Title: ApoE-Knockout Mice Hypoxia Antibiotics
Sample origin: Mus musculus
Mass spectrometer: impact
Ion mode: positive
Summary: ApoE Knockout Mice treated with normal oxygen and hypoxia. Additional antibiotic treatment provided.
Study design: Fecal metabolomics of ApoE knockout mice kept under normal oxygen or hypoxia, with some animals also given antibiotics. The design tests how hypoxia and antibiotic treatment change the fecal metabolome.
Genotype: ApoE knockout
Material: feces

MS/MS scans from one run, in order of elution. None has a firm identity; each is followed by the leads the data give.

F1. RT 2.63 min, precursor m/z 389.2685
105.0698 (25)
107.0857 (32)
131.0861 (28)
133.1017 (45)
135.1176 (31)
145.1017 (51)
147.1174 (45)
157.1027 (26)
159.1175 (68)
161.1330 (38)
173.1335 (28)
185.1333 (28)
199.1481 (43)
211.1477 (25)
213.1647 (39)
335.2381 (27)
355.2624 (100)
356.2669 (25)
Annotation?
Neutral losses: 3 H2O to 335.2381. Assigned ions: 159.1175 C12H15+, 147.1174 C11H15+, 145.1017 C11H13+. Ion formula C24H37O4+; adduct and structure open. Class: Steroids and steroid derivatives. Estimated probability 1.00.

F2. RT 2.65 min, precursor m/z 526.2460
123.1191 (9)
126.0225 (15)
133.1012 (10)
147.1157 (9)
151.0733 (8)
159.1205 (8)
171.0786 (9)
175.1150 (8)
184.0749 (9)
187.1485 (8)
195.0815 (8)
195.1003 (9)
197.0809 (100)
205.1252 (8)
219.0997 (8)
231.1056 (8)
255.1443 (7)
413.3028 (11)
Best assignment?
Unassigned.

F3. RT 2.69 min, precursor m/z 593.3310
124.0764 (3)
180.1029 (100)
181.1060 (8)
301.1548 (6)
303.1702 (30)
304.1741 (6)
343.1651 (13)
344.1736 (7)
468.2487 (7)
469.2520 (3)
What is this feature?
C33H45N4O6+; most likely C33H44N4O6 as [M+H]+. No structure assigned. A better scan would help confirm this. Estimated probability 0.74.
Structure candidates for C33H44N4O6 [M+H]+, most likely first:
  Urobilinogen, CCC1=C(C)C(Cc2[nH]c(Cc3[nH]c(CC4NC(=O)C(C)=C4CC)c(C)c3CCC(=O)O)c(CCC(=O)O)c2C)NC1=O: 34%
  CCC1=C(C)C(Cc2[nH]c(Cc3[nH]c(CC4NC(=O)C(CC)=C4C)c(C)c3CCC(=O)O)c(CCC(=O)O)c2C)NC1=O: 3%
  something else: 63%

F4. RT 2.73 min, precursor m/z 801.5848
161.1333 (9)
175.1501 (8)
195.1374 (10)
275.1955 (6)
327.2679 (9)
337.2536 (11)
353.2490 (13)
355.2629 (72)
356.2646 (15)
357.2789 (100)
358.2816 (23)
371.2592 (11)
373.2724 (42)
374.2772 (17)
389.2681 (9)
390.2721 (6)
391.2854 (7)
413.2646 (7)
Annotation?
Tentative composition C48H81O9+. A better scan would help confirm this. Estimated probability 0.74.

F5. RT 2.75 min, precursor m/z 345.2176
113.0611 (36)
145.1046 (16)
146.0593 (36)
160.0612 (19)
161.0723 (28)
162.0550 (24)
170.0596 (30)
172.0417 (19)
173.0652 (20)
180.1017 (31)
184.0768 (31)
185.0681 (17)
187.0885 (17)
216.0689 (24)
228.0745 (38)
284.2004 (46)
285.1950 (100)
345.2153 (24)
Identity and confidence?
Neutral losses: C2H4O2 to 285.1950. By mass alone: 113.0611 C6H9O2+.

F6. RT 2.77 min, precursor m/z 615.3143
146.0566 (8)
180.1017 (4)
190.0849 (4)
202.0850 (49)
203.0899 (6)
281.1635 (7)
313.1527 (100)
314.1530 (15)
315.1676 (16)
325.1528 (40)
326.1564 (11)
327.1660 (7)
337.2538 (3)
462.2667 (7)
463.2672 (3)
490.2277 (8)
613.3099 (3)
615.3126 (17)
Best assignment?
Tentatively Urobilinogen, CCC1=C(C)C(Cc2[nH]c(Cc3[nH]c(CC4NC(=O)C(C)=C4CC)c(C)c3CCC(=O)O)c(CCC(=O)O)c2C)NC1=O (C33H44N4O6, [M+Na]+). Estimated probability 0.55.
Structure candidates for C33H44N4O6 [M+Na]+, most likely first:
  Urobilinogen, CCC1=C(C)C(Cc2[nH]c(Cc3[nH]c(CC4NC(=O)C(C)=C4CC)c(C)c3CCC(=O)O)c(CCC(=O)O)c2C)NC1=O: 55%
  CCC1=C(C)C(Cc2[nH]c(Cc3[nH]c(CC4NC(=O)C(CC)=C4C)c(C)c3CCC(=O)O)c(CCC(=O)O)c2C)NC1=O: 16%
  something else: 29%

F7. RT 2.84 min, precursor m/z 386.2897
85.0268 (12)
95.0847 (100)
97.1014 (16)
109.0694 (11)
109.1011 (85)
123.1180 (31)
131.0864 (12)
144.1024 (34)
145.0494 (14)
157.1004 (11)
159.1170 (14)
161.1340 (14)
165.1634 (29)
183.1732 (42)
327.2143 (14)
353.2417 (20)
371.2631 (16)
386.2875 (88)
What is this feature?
Fragment formulas: 183.1732 C12H23O+, 165.1634 C12H21+, 144.1024 C7H14NO2+, 123.1180 C9H15+, 109.1011 C8H13+, 95.0847 C7H11+. Tentative composition C21H40NO5+. Estimated probability 0.66.

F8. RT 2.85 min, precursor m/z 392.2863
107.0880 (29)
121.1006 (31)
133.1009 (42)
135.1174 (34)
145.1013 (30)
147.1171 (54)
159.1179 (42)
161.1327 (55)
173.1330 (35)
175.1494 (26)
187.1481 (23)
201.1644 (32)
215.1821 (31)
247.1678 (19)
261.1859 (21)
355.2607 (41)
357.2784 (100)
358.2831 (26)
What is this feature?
Ion formula C24H39O4+; adduct and structure open. Class: Steroids and steroid derivatives. What was isolated is the M+1 isotope of that ion. Estimated probability 0.90.

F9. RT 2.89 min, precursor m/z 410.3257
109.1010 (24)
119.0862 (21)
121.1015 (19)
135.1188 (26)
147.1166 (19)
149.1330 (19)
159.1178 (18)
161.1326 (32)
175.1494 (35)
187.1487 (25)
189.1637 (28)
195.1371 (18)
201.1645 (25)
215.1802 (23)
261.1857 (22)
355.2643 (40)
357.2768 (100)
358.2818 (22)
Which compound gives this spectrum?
Fragments: 357.2768 C24H37O2+, 201.1645 C15H21+, 189.1637 C14H21+, 187.1487 C14H19+, 175.1494 C13H19+, 161.1326 C12H17+. Tentatively Hyodeoxycholic acid, CC(CCC(=O)O)C1CCC2C3CC(O)C4CC(O)CCC4(C)C3CCC12C or a related isomer (C24H40O4, [M+NH4]+). Estimated probability 0.60.
Structure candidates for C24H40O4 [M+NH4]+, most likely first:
  CC(CCC(=O)O)C1CCC2C3CCC4CC(O)CCC4(C)C3C(O)CC12C: 7%
  3beta,4beta-Dihydroxy-5beta-cholan-24-oic acid, CC(CCC(=O)O)C1CCC2C3CCC4C(O)C(O)CCC4(C)C3CCC12C: 7%
  1beta,3alpha-Dihydroxy-5beta-cholan-24-oic Acid, CC(CCC(=O)O)C1CCC2C3CCC4CC(O)CC(O)C4(C)C3CCC12C: 6%
  Hyodeoxycholic acid, CC(CCC(=O)O)C1CCC2C3CC(O)C4CC(O)CCC4(C)C3CCC12C: 6%
  CC(CCC(=O)O)C1CCC2C3CCC4(O)CC(O)CCC4(C)C3CCC12C: 6%
  something else: 68%

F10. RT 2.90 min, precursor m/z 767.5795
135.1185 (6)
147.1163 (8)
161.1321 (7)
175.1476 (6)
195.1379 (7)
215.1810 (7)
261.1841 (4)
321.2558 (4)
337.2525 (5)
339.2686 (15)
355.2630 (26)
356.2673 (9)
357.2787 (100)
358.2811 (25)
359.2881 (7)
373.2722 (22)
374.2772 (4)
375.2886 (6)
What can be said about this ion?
Fragments: 373.2722 C24H37O3+, 357.2787 C24H37O2+, 355.2630 C24H35O2+. Tentatively CC(CCC(=O)OC1CCC2(C)C(C1)CC(O)C1C2CCC2(C)C(C(C)CCC(=O)O)CCC12)C1CCC2C3C(O)CC4CC(O)CCC4(C)C3CCC12C or a related isomer (C48H78O7, [M+H]+). Estimated probability 0.52.
Structure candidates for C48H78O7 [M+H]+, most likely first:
  CC(CCC(=O)OC1CCC2(C)C(CCC3C2CC(O)C2(C)C(C(C)CCC(=O)O)CCC32)C1)C1CCC2C3CCC4CC(O)CCC4(C)C3CC(O)C12C: 10%
  CC(CCC(=O)OC1CCC2(C)C(C1)CC(O)C1C2CCC2(C)C(C(C)CCC(=O)O)CCC12)C1CCC2C3C(O)CC4CC(O)CCC4(C)C3CCC12C: 10%
  CC(CCC(=O)O)C1CCC2C3C(O)CC4CC(OC(=O)CCC(C)C5CCC6C7CCC8CC(O)CCC8(C)C7CC(O)C56C)CCC4(C)C3CCC12C: 4%
  CC(CCC(=O)OC1CCC2(C)C(CCC3C2CC(O)C2(C)C(C(C)CCC(=O)O)CCC32)C1)C1CCC2C3C(O)CC4CC(O)CCC4(C)C3CCC12C: 3%
  something else: 73%

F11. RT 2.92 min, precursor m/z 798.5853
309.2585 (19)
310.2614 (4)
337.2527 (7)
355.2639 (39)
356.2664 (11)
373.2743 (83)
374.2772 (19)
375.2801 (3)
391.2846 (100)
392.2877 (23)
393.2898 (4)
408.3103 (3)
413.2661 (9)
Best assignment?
Tentative composition C48H80NO8+. This ion alone may not settle the call. Estimated probability 0.88.

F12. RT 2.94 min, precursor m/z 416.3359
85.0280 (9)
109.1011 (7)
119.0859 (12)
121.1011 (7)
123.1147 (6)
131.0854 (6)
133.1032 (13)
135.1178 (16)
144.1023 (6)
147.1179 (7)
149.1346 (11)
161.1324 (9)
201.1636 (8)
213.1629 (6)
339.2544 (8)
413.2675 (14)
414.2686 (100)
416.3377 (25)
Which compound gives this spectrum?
Tentative composition C23H46NO5+. A better scan would help confirm this. Some main peaks are unassigned, so the spectrum may be mixed.

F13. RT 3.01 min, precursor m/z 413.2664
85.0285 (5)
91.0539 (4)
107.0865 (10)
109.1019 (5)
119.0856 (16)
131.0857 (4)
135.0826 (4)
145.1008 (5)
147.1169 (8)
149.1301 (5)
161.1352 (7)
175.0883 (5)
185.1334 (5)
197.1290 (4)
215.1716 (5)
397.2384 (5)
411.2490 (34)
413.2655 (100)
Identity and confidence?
Tentative composition C24H38NaO4+. Estimated probability 0.66.
Structure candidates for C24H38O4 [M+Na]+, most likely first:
  Apocholic acid, CC(CCC(=O)O)C1CCC2=C3CCC4CC(O)CCC4(C)C3CC(O)C21C: 20%
  Agathadiol diacetate, C=C1CCC2C(C)(COC(C)=O)CCCC2(C)C1CCC(C)=CCOC(C)=O: 4%
  CCC=CC=CC=CCCCCCCCCC1(C)CC2(C)OC(=O)CC2OO1: 4%
  something else: 72%

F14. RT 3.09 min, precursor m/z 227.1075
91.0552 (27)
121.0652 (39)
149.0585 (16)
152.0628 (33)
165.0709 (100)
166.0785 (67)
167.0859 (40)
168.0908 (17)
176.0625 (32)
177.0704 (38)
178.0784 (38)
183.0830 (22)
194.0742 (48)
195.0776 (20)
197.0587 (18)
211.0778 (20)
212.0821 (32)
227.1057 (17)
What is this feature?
Neutral losses: C2H4O2 to 167.0859. Tentatively Pinosylvin methyl ether, COc1cc(O)cc(C=Cc2ccccc2)c1 (C15H14O2, [M+H]+). Class: Stilbenes. Estimated probability 0.61.
Structure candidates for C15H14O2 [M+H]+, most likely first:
  Pinosylvin methyl ether, COc1cc(O)cc(C=Cc2ccccc2)c1: 61%
  5-methoxy-2-[(E)-2-phenylethenyl]phenol, COc1ccc(C=Cc2ccccc2)c(O)c1: 6%
  something else: 33%

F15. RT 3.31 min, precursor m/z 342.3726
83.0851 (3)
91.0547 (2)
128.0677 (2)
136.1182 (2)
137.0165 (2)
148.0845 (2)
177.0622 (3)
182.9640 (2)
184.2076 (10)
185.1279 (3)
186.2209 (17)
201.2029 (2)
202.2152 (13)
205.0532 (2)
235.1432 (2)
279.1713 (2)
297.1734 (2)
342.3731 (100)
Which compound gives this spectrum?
Main product ions: 202.2152 C12H28NO+, 186.2209 C12H28N+. Tentative composition C22H48NO+. Estimated probability 0.55.

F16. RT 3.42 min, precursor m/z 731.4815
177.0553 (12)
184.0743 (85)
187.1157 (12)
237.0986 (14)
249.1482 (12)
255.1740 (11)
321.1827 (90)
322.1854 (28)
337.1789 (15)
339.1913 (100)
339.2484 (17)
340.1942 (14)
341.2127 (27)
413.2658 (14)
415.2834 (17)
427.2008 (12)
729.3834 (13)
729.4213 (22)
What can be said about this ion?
Ranked ion formulas (unconfirmed): C39H72O10P+ 0.12.

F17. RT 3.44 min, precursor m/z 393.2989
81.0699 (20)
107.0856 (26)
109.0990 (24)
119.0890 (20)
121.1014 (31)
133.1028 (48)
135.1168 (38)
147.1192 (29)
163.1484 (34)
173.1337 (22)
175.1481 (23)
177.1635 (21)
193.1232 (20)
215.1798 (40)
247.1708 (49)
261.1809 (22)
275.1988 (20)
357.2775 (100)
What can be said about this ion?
Neutral losses: 2 H2O to 357.2775. [M+H]+ of C24H40O4; probably ChenoDeoxyCholic acid, CC(CCC(=O)O)C1CCC2C3C(O)CC4CC(O)CCC4(C)C3CCC12C or a near isomer. Estimated probability 0.89.
Structure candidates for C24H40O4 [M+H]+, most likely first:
  Deoxycholic acid, CC(CCC(=O)O)C1CCC2C3CCC4CC(O)CCC4(C)C3CC(O)C12C: 30%
  Isodeoxycholic acid, CC(CCC(=O)O)C1CCC2C3C(O)CC4CCCCC4(C)C3CC(O)C12C: 9%
  ChenoDeoxyCholic acid, CC(CCC(=O)O)C1CCC2C3C(O)CC4CC(O)CCC4(C)C3CCC12C: 8%
  CC(CCC(=O)O)C1CCC2C3CCC4CC(O)CCC4(C)C3C(O)CC12C: 5%
  Hyodeoxycholic acid, CC(CCC(=O)O)C1CCC2C3CC(O)C4CC(O)CCC4(C)C3CCC12C: 3%
  something else: 45%

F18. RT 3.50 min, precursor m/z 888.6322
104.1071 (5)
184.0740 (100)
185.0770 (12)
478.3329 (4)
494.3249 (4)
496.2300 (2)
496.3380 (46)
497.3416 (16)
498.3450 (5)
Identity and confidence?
C48H91NO11P+; most likely C48H90NO11P as [M+H]+. No structure assigned. Estimated probability 0.73.
Structure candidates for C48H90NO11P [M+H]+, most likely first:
  CCCCCCCCCCCCCCCCCCCC(=O)OCC(COP(=O)([O-])OCC[N+](C)(C)C)OC(=O)CCCCCCC1C(O)CC(=O)C1C=CC(O)CCCCC: 4%
  CCCCCCCCCCCCCCCCCCCC(=O)OC(COC(=O)CCCCCCC1C(O)CC(=O)C1C=CC(O)CCCCC)COP(=O)([O-])OCC[N+](C)(C)C: 4%
  CCCCCCCCCCCCCCCC(=O)OCC(COP(=O)([O-])OCC[N+](C)(C)C)OC(=O)CCCCCCCCCCC1C(=O)CC(O)C1C=CC(O)CCCCC (in silico): 3%
  something else: 89%

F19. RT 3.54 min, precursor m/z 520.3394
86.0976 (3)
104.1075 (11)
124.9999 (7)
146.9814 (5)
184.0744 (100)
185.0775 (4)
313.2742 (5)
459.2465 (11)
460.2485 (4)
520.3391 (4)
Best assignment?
C26H51NO7P+; most likely C26H50NO7P as [M+H]+. No structure assigned. Estimated probability 0.95.

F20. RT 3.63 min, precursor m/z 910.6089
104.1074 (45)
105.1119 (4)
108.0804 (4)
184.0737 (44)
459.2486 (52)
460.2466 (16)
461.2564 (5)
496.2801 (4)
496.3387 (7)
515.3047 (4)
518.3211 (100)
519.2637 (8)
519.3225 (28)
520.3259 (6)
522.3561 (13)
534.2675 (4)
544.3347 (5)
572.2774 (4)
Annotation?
Tentative composition C48H90NNaO11P+. This ion alone may not settle the call. Estimated probability 0.61.

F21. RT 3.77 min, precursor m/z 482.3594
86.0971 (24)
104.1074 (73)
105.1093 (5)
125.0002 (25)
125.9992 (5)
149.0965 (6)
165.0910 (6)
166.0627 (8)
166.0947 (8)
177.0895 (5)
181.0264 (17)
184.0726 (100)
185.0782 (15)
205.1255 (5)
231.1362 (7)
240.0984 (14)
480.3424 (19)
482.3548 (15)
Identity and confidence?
Likely the lipid LPC O-16:0 (C24H52NO6P, [M+H]+). Estimated probability 0.72.

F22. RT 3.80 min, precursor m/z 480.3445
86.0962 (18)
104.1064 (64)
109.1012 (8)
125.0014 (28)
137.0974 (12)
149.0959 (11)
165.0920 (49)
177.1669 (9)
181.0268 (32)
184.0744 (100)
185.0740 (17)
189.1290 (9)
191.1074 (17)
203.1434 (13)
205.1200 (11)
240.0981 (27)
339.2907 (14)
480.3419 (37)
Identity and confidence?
Tentatively the lipid LPC O-16:1 (C24H50NO6P, [M+H]+). Estimated probability 0.59.

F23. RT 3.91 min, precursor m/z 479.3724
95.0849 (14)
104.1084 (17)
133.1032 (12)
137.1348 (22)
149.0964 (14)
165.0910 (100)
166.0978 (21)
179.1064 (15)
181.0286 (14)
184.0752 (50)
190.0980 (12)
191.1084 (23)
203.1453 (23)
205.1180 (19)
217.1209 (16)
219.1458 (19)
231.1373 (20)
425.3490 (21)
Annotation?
By mass alone: 104.1084 C5H14NO+.

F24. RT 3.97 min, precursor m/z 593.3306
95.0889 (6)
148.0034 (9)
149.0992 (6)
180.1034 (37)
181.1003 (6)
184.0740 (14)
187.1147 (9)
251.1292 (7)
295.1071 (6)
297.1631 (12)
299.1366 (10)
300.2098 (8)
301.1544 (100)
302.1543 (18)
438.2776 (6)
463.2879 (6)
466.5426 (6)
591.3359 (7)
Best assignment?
Main product ions: 302.1543 C21H20NO+, 301.1544 C17H21N2O3+, 299.1366 C12H19N4O5+, 180.1034 C10H14NO2+. Tentative composition C33H45N4O6+. Class: Tetrapyrroles and derivatives. Estimated probability 0.66.
Structure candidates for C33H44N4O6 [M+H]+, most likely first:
  Urobilinogen, CCC1=C(C)C(Cc2[nH]c(Cc3[nH]c(CC4NC(=O)C(C)=C4CC)c(C)c3CCC(=O)O)c(CCC(=O)O)c2C)NC1=O: 27%
  something else: 73%

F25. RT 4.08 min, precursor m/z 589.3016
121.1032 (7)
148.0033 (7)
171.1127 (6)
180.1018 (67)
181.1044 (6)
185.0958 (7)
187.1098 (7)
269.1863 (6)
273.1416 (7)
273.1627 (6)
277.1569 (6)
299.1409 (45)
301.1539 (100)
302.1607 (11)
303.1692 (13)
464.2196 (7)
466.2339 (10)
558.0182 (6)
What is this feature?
Main product ions: 302.1607 C14H24NO6+, 180.1018 C10H14NO2+. C33H41N4O6+; most likely C33H40N4O6 as [M+H]+. No structure assigned. Estimated probability 0.90.
Structure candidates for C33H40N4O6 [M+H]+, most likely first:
  C=CC1=C(C)C(Cc2[nH]c(Cc3[nH]c(CC4NC(=O)C(C)=C4C=C)c(C)c3CCC(=O)O)c(CCC(=O)O)c2C)NC1=O: 30%
  C=CC1=C(C)C(Cc2[nH]c(Cc3[nH]c(CC4NC(=O)C(C=C)=C4C)c(C)c3CCC(=O)O)c(CCC(=O)O)c2C)NC1=O (in silico): 3%
  something else: 67%
